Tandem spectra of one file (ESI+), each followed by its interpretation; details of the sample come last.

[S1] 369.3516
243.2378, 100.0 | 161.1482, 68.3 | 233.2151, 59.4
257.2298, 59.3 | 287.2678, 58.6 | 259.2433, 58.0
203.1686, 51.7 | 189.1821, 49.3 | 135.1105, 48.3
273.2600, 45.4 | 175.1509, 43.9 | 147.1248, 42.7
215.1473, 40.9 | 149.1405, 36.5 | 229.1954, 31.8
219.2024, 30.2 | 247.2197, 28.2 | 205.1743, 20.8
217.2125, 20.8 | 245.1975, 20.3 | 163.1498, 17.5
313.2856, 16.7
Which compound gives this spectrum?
Ion formula C27H45+; adduct and structure open. A better scan would help confirm this. Some main peaks are unassigned, so the spectrum may be mixed. Observed at 1712 s.

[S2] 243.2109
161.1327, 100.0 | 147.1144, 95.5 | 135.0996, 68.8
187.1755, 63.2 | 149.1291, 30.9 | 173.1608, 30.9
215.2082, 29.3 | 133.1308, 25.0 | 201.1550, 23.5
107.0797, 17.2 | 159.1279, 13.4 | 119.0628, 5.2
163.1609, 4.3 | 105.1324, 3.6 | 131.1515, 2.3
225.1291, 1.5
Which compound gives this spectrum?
Ion formula C18H27+; adduct and structure open. A better scan would help confirm this. Some main peaks are unassigned, so the spectrum may be mixed. Observed at 1713 s.

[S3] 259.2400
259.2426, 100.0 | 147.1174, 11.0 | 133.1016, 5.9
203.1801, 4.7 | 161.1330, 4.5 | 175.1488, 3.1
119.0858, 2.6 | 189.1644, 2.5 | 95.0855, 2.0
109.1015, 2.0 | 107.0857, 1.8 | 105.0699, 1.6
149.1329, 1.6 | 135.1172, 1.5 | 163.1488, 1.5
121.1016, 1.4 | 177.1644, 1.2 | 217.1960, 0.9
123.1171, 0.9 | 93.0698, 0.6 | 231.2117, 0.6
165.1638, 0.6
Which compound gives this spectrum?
By mass alone: 165.1638 C12H21+, 123.1171 C9H15+, 109.1015 C8H13+, 95.0855 C7H11+, 93.0698 C7H9+. No formula scored well. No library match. Observed at 1715 s.

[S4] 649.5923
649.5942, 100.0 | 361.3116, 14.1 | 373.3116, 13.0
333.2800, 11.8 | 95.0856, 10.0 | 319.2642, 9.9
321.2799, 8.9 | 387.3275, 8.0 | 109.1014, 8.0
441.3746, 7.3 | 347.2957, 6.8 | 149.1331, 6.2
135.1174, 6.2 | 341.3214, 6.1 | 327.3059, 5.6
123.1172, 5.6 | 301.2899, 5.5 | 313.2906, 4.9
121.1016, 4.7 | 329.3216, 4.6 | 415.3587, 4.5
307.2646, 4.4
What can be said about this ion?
Tentatively the lipid CE 18:2 (C45H76O2, [M+H]+). Observed at 1717 s.
Annotated peaks: 95.0856 C7H11+; 109.1014 C8H13+; 121.1016 C9H13+; 123.1172 C9H15+; 135.1174 C10H15+; 149.1331 C11H17+; 301.2899 C22H37+; 307.2646 C20H35O2+; 313.2906 C23H37+; 319.2642 C21H35O2+; 321.2799 C21H37O2+; 327.3059 C24H39+; 329.3216 C24H41+; 333.2800 C22H37O2+; 341.3214 C25H41+; 347.2957 C23H39O2+; 361.3116 C24H41O2+; 373.3116 C25H41O2+; 387.3275 C26H43O2+; 415.3587 C28H47O2+; 441.3746 C30H49O2+; 649.5942 C45H77O2+ (precursor)

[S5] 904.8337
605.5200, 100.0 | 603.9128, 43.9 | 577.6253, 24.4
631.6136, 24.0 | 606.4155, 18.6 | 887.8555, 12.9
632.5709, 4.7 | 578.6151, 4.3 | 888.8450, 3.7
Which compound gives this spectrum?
Ion formula probably C57H110NO6+. Observed at 1721 s.

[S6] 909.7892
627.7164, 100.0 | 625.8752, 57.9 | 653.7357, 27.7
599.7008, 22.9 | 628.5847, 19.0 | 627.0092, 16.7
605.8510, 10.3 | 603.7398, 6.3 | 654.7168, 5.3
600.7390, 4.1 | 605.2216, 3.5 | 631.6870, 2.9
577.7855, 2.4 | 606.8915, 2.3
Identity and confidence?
Ion formula C57H106NaO6+; adduct and structure open. A better scan would help confirm this. Observed at 1721 s.

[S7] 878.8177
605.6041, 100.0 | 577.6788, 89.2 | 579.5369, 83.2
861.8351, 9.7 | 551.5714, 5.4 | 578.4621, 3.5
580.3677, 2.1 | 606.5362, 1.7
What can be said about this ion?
Ion formula probably C55H108NO6+. Observed at 1723 s.

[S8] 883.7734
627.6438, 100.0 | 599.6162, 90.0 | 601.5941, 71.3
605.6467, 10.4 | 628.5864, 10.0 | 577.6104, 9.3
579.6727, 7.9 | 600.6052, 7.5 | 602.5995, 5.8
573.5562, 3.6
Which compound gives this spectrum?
C55H104NaO6+; most likely C55H104O6 as [M+Na]+. No structure assigned. A better scan would help confirm this. Observed at 1724 s.
Annotated peaks: 599.6162 C42H79O+; 601.5941 C41H77O2+

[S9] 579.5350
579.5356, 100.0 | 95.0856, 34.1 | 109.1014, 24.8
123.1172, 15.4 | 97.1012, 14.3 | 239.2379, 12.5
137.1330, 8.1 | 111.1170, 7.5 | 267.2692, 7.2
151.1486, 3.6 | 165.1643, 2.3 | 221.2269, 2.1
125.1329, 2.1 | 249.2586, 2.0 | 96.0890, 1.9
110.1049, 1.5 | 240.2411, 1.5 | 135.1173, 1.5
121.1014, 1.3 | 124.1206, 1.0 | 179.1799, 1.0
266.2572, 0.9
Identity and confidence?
Ion formula probably C37H71O4+. Observed at 1727 s.
Annotated peaks: 95.0856 C7H11+; 97.1012 C7H13+; 109.1014 C8H13+; 111.1170 C8H15+; 123.1172 C9H15+; 125.1329 C9H17+; 135.1173 C10H15+; 137.1330 C10H17+; 151.1486 C11H19+; 165.1643 C12H21+; 221.2269 C16H29+; 239.2379 C16H31O+; 249.2586 C18H33+; 267.2692 C18H35O+; 579.5356 C37H71O4+ (precursor)

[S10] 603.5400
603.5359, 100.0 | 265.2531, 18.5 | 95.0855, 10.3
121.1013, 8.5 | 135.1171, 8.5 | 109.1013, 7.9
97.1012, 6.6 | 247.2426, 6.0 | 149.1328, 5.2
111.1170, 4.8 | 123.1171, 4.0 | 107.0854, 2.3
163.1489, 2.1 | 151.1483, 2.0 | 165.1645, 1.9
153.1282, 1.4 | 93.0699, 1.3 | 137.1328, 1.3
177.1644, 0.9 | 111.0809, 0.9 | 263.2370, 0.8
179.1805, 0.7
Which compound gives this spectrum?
By mass alone: 165.1645 C12H21+, 163.1489 C12H19+, 153.1282 C10H17O+, 151.1483 C11H19+, 149.1328 C11H17+, 137.1328 C10H17+, 135.1171 C10H15+, 123.1171 C9H15+, 121.1013 C9H13+, 111.1170 C8H15+, 109.1013 C8H13+, 107.0854 C8H11+, 97.1012 C7H13+, 95.0855 C7H11+, 93.0699 C7H9+. Candidate ion formulas, none certain: C36H75O4S+ 0.11. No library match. Observed at 1728 s.

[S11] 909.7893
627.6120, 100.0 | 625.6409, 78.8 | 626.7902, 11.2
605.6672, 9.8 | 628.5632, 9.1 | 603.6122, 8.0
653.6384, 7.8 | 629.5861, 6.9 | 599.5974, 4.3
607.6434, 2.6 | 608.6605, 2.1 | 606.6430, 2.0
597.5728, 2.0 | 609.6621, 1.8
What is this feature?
Ion formula C57H106NaO6+; adduct and structure open. A better scan would help confirm this. Observed at 1730 s.

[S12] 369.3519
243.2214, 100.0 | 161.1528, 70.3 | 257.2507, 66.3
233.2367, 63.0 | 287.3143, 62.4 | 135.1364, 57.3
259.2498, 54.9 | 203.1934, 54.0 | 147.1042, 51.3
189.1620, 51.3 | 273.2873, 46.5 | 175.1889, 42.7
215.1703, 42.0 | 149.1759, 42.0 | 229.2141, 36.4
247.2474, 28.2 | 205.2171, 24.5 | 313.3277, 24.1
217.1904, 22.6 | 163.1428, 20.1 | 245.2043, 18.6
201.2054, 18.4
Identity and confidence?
Ion formula probably C27H45+. A better scan would help confirm this. Some main peaks are unassigned, so the spectrum may be mixed. Observed at 1730 s.

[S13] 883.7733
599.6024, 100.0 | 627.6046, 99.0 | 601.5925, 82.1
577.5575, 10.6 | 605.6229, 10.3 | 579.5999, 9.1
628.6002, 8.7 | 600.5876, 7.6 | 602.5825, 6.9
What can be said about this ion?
Ion formula C55H104NaO6+; adduct and structure open. A better scan would help confirm this. Observed at 1732 s.
Annotated peaks: 577.5575 C38H73O3+; 605.6229 C41H81O2+; 627.6046 C41H80NaO2+

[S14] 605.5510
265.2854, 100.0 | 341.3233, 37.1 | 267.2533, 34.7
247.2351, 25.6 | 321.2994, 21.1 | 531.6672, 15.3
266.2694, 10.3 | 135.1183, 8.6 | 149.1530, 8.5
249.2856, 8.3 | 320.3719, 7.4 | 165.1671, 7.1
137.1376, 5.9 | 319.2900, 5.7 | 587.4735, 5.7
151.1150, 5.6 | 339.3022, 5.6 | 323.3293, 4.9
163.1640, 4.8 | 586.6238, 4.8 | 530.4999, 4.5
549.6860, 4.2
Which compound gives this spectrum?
Ion formula probably C39H73O4+. Observed at 1734 s.

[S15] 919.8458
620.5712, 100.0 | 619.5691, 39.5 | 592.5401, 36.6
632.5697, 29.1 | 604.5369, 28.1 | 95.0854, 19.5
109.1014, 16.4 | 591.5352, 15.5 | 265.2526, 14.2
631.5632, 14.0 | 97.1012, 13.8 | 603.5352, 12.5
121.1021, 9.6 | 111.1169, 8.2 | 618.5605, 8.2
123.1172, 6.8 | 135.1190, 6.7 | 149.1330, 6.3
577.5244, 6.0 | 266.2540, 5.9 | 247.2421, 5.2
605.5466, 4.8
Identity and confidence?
Ion formula probably C57H111N2O6+. This ion alone may not settle the call. Observed at 1734 s.
Annotated peaks: 95.0854 C7H11+; 97.1012 C7H13+; 109.1014 C8H13+; 111.1169 C8H15+; 121.1021 C9H13+; 123.1172 C9H15+; 149.1330 C11H17+; 247.2421 C18H31+; 265.2526 C18H33O+; 591.5352 C38H71O4+; 603.5352 C39H71O4+; 605.5466 C34H73N2O6+; 619.5691 C40H75O4+; 631.5632 C36H75N2O6+

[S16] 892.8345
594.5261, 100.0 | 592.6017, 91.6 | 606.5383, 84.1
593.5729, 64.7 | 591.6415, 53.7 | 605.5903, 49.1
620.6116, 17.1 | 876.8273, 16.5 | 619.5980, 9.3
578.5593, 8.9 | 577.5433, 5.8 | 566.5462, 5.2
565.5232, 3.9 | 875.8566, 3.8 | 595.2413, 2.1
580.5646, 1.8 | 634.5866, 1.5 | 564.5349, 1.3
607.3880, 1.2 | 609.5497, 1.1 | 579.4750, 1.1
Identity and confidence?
Ion formula probably C56H110NO6+. Observed at 1737 s.

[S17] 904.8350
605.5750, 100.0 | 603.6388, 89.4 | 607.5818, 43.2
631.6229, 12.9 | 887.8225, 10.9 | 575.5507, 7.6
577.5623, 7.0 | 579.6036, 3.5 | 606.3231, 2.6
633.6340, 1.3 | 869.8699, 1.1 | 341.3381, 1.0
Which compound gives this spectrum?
Ion formula probably C57H110NO6+. A better scan would help confirm this. Observed at 1740 s.

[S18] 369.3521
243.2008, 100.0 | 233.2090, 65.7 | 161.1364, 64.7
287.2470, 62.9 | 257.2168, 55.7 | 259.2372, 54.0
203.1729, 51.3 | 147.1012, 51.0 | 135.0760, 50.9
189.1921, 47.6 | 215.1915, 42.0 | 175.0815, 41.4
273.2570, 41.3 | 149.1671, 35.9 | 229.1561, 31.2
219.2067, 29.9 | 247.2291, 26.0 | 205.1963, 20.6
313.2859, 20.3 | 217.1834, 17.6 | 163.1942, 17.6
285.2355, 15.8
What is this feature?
Ion formula probably C27H45+. A better scan would help confirm this. Some main peaks are unassigned, so the spectrum may be mixed. Observed at 1740 s.

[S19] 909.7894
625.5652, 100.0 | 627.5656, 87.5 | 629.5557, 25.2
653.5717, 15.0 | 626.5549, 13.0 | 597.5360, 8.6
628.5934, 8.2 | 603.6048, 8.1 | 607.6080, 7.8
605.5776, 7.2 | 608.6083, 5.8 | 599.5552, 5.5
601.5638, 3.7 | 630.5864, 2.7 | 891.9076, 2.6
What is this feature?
Ion formula C57H106NaO6+; adduct and structure open. A better scan would help confirm this. Observed at 1740 s.

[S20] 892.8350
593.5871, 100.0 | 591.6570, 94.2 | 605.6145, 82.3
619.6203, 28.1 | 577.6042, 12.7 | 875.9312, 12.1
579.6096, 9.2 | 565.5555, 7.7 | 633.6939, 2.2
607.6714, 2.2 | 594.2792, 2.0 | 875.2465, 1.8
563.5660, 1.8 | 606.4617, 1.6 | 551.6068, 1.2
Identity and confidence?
Ion formula probably C56H110NO6+. Observed at 1741 s.
Annotated peaks: 565.5555 C37H73O3+; 579.6096 C39H79O2+; 593.5871 C39H77O3+

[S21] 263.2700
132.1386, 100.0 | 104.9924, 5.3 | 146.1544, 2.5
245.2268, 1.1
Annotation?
Ion formula probably C14H35N2O2+. Observed at 1745 s.
Annotated peaks: 132.1386 C7H18NO+

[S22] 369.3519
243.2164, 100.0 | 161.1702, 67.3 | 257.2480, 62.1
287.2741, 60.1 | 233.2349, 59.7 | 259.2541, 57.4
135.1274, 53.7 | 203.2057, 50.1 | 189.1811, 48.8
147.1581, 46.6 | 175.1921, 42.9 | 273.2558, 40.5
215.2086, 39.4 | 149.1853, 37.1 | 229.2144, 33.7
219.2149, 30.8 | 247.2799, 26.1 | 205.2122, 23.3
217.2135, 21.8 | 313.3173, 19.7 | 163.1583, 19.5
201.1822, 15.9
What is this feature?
Ion formula probably C27H45+. A better scan would help confirm this. Some main peaks are unassigned, so the spectrum may be mixed. Observed at 1750 s.

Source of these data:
Instrument: LTQ Velos ETD
Sample: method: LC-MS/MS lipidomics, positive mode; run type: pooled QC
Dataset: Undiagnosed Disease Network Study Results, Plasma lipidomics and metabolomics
